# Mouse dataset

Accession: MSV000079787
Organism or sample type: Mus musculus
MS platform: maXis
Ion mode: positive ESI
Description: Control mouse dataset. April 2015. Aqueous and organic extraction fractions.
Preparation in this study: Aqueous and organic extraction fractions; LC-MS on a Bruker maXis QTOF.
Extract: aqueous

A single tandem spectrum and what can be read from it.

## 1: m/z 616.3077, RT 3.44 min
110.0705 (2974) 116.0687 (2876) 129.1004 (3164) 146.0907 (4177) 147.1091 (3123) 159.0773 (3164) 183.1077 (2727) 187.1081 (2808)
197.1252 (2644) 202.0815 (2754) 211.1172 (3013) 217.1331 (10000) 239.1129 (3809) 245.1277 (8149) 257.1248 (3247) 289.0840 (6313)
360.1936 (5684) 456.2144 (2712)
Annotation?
Low-mass fragments fit 146.0907 C5H12N3O2+.
